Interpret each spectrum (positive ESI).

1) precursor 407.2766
other peaks, 0-10% at m/z 57.0703 [C4H9+] 62.0336 67.0544 [C5H7+] 69.0702 [C5H9+] 71.0858 [C5H11+] 83.0856 [C6H11+] 85.1010 [C6H13+] 89.0595 95.0855 [C7H11+] 97.1009 [C7H13+] 107.0855 [C8H11+] 121.1009 [C9H13+] 186.9921 261.2253 268.1707 268.2018.
main peaks, 10-100% at m/z 81.0700 [C6H9+] 97.0647 [C6H9O+] 125.0596 [C7H9O2+] 407.2779 [C22H40NaO5+ precursor].
What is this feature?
Tentative composition C22H40NaO5+. This ion alone may not settle the call. tR 7.1 min.

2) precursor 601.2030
other peaks, 0-10% at m/z 61.0116 69.0702 73.0649 80.0167 83.0856 87.0440 97.1014 117.0907 [C6H13O2+] 171.0784 202.8321 213.1114 227.1280 [C12H19O4+] 301.2773 306.0129 516.8497.
main peaks, 10-100% at m/z 57.0703 [C4H9+] 71.0859 [C5H11+] 85.1012 [C6H13+] 89.0597 [C4H9O2+] 133.0858 [C6H13O3+] 177.1120 [C8H17O4+] 233.0778 [C11H14NaO4+] 381.0931 [C19H18NaO7+] 601.2034 [C32H34NaO10+ precursor].
Best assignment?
Likely formula C32H34O10 ([M+Na]+, ion C32H34NaO10+). This ion alone may not settle the call. tR 7.0 min.

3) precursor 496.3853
other peaks, 0-10% at m/z 59.0495 [C3H7O+] 67.0545 [C5H7+] 87.0440 [C4H7O2+] 93.0700 [C7H9+] 95.0851 [C7H11+] 97.1012 [C7H13+] 103.0752 [C5H11O2+] 109.1015 [C8H13+] 111.0805 [C7H11O+] 136.9102 139.9832 147.0646 [C6H11O4+] 147.1006 [C7H15O3+] 225.9164.
main peaks, 10-100% at m/z 55.0547 [C4H7+] 57.0703 [C4H9+] 69.0702 [C5H9+] 71.0859 [C5H11+] 81.0700 [C6H9+] 83.0857 [C6H11+] 85.1011 [C6H13+] 89.0598 [C4H9O2+] 98.9840 103.0389 [C4H7O3+] 133.0856 [C6H13O3+] 155.0103 173.0212.
Identity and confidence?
Likely formula C25H50O8 ([M+NH4]+, ion C25H54NO8+). tR 7.1 min.
Structure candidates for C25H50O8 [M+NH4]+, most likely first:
CCCCCCCCCCCCCOCCOCCOCCOCCOCCOCC(=O)O 11%
CCCCCCCCCCCCCOC(=O)COCCOCCOCCOCCOCCO (in silico) 7%
none of these 82%

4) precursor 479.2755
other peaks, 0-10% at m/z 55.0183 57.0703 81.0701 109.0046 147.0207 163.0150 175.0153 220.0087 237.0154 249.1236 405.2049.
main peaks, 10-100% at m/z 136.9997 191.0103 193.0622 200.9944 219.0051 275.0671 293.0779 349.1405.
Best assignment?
Candidate ion formulas, none certain: C23H44O8P+, score 0.73; C28H40NaO5+, score 0.10. If right, neutral C23H43O8P, [M+H]+. Under C23H44O8P+: fragments: 349.1405 C15H26O7P+, 293.0779 C11H18O7P+, 237.0154 C7H10O7P+, 219.0051 C7H8O6P+, 200.9944 C7H6O5P+, 193.0622 C7H14O4P+, 191.0103 C6H8O5P+, 136.9997 C3H6O4P+, 57.0703 C4H9+, 55.0183 C3H3O+. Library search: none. tR 7.2 min.

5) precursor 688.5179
other peaks, 0-10% at m/z 53.9376 69.0703 [C5H9+] 83.0856 [C6H11+] 97.1010 [C7H13+] 314.6606 359.2750 615.6463.
main peaks, 10-100% at m/z 57.0703 [C4H9+] 71.0858 [C5H11+] 85.1011 [C6H13+] 89.0596 [C4H9O2+] 133.0857 [C6H13O3+] 177.1122 [C8H17O4+].
Best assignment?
Tentatively CCCCCCCCCCCCOCCOCCOCCOCCOCCOCCOCCOCCOCCOCCOCCO or a related isomer (C34H70O12, [M+NH4]+). Class: Organooxygen compounds. tR 7.0 min.
Structure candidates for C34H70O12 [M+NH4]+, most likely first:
CCCCCCCCCCCCOCCOCCOCCOCCOCCOCCOCCOCCOCCOCCOCCO 56%
none of these 44%

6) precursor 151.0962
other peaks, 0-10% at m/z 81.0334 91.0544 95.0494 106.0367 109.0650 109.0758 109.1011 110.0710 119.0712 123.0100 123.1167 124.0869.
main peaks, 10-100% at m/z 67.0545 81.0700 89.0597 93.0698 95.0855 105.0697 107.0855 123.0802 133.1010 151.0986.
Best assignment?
[M+H]+ of C6H14O4; best candidate, uncertain: Triethylene glycol, OCCOCCOCCO. tR 7.2 min.

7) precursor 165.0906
other peaks, 0-10% at m/z 72.9373 79.0543 [C6H7+ (C4H6O2 lost)] 91.0539 [C7H7+ (C3H6O2 lost)] 93.0697 [C7H9+ (C3H4O2 lost)] 106.0368 107.0851 [C8H11+ (C2H2O2 lost)] 109.0649 116.9713 121.1010 [C9H13+ (CO2 lost)] 123.0799 [C8H11O+ (C2H2O lost)] 131.9740 133.9744.
main peaks, 10-100% at m/z 67.0546 [C5H7+ (C5H6O2 lost)] 81.0700 [C6H9+ (C4H4O2 lost)] 83.0602 95.0854 [C7H11+ (C3H2O2 lost)] 105.0697 [C8H9+ (C2H4O2 lost)] 107.0602 109.1008 [C8H13+ (C2O2 lost)] 113.9635 115.9639 119.0851 [C9H11+ (CH2O2 lost)] 124.0872 137.0961 [C9H13O+ (CO lost)] 142.9667 147.1163 148.0866 165.0908 [C10H13O2+ precursor].
Identity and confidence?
Likely formula C10H12O2 ([M+H]+, ion C10H13O2+). tR 7.2 min.
Structure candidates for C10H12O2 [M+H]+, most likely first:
CC1=C2CCC(C)C=C2OC1=O 10%
2,4,6-trimethylbenzoic acid, Cc1cc(C)c(C(=O)O)c(C)c1 8%
3,5,5-trimethyl-4H-cyclopenta[b]furan-2-one, CC1=C2CC(C)(C)C=C2OC1=O 4%
3,7-dimethyl-5,6-dihydro-4H-1-benzofuran-2-one, CC1=C2OC(=O)C(C)=C2CCC1 3%
none of these 75%

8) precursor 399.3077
other peaks, 0-10% at m/z 55.0547 [C4H7+] 57.0702 [C4H9+] 67.0545 69.0700 [C5H9+] 71.0857 79.0539 81.0702 [C6H9+] 83.0855 [C6H11+] 93.0697 95.0855 97.1013 [C7H13+] 107.0855 [C8H11+] 109.1012 [C8H13+] 125.0959 [C8H13O+] 127.1118 [C8H15O+] 129.8323 149.0596 227.8582 229.9354.
main peaks, 10-100% at m/z 309.2781 [C20H37O2+ (CH7NaO3 lost)] 310.2813 399.3084 [C21H44NaO5+ precursor].
What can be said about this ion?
Tentatively 2-[2-[2-(2-tridecoxyethoxy)ethoxy]ethoxy]ethanol, CCCCCCCCCCCCCOCCOCCOCCOCCO or a related isomer (C21H44O5, [M+Na]+). Class: Organooxygen compounds. This ion alone may not settle the call. tR 7.1 min.

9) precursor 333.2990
other peaks, 0-10% at m/z 81.0701 [C6H9+] 92.9559 96.9504 148.1197 170.1739 186.2262.
main peaks, 10-100% at m/z 57.0702 [C4H9+] 71.0857 [C5H11+] 85.1011 [C6H13+] 89.0595 151.0964 [C6H15O4+].
Best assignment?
Tentatively 2-[2-(2-tridecoxyethoxy)ethoxy]ethanol, CCCCCCCCCCCCCOCCOCCOCCO or a related isomer (C19H40O4, [M+H]+). Class: Organooxygen compounds. tR 7.1 min.
Structure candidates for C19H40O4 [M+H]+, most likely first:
2-[2-(2-tridecoxyethoxy)ethoxy]ethanol, CCCCCCCCCCCCCOCCOCCOCCO 62%
2-[2-[2-(11-methyldodecoxy)ethoxy]ethoxy]ethanol, CC(C)CCCCCCCCCCOCCOCCOCCO 4%
none of these 34%

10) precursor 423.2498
other peaks, 0-10% at m/z 57.0703 134.9837 181.9927 198.9998 [C4H8O7P+] 255.0625 293.1139 311.1244 367.1878.
main peaks, 10-100% at m/z 152.9945 [C3H6O5P+] 162.9788 [C4H4O5P+] 180.9893 [C4H6O6P+] 237.0518 [C8H14O6P+].
Best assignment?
[M+H]+ of C20H39O7P; best candidate, uncertain: dibutyl 2-dibutoxyphosphorylbutanedioate, CCCCOC(=O)CC(C(=O)OCCCC)P(=O)(OCCCC)OCCCC. Class: Organic phosphonic acids and derivatives. tR 7.2 min.
Structure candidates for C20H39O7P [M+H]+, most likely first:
dibutyl 2-dibutoxyphosphorylbutanedioate, CCCCOC(=O)CC(C(=O)OCCCC)P(=O)(OCCCC)OCCCC 63%
none of these 37%

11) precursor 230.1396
other peaks, 0-10% at m/z 83.1099 89.1223.
main peaks, 10-100% at m/z 124.0868 [C6H10N3+] 148.0868 [C8H10N3+ (C4H6N2 lost)] 230.1399 [C12H16N5+ precursor].
What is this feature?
Tentative composition C12H16N5+. tR 7.1 min.

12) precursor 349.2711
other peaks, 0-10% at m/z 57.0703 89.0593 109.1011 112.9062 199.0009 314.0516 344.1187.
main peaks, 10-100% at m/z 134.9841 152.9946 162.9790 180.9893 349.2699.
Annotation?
Tentative composition C20H38NaO3+. This ion alone may not settle the call. tR 7.2 min.

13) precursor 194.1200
other peaks, 0-10% at m/z 67.0544 71.9520 81.0698 89.0597 91.0546 95.0853 [C7H11+ (C4H5NO2 lost)] 107.0491 107.0857 111.9682 112.9668 121.1008 129.9786 130.9666 130.9770 130.9888 133.1007 135.1158 136.0472 147.1164 148.9762 175.1471.
main peaks, 10-100% at m/z 58.0655 [C3H8N+] 135.0439 [C8H7O2+ (C3H9N lost)] 194.1171 [C11H16NO2+ precursor].
Best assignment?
Likely formula C11H15NO2 ([M+H]+, ion C11H16NO2+). tR 7.1 min.
Structure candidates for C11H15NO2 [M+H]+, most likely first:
Butyl 4-aminobenzoate, CCCCOC(=O)c1ccc(N)cc1 17%
pentyl pyridine-4-carboxylate, CCCCCOC(=O)c1ccncc1 4%
none of these 79%

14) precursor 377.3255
other peaks, 0-10% at m/z 55.0548 58.0733 69.0701 [C5H9+] 95.0857 107.0702 113.1322 151.0961 [C6H15O4+] 229.2881 377.3204.
main peaks, 10-100% at m/z 57.0703 [C4H9+] 71.0857 [C5H11+] 85.1012 [C6H13+] 89.0597 133.0858 195.1223 [C8H19O5+] 335.1671 337.1804 355.1928.
Which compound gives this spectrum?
Tentatively 2-[2-[2-(2-tridecoxyethoxy)ethoxy]ethoxy]ethanol, CCCCCCCCCCCCCOCCOCCOCCOCCO or a related isomer (C21H44O5, [M+H]+). tR 7.0 min.
Structure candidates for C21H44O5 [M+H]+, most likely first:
2-[2-[2-(2-tridecoxyethoxy)ethoxy]ethoxy]ethanol, CCCCCCCCCCCCCOCCOCCOCCOCCO 57%
none of these 43%

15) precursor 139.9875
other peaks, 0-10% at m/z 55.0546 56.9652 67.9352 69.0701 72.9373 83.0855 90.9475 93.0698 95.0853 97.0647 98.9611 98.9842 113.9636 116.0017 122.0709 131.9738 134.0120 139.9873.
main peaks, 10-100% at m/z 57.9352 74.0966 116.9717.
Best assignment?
Reads as inorganic or metal-containing ion. tR 7.1 min.

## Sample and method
Organism: Homo sapiens
Instrument: Q Exactive
Method: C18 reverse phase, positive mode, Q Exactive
Time: visit 1
Material: stool
Treatment: baseline (normal sleep)
Extract: ethanol-water (9:1)
Project: ONR Primary - Stool
Tags: metabolomics, GNPS, Humans, Sleep
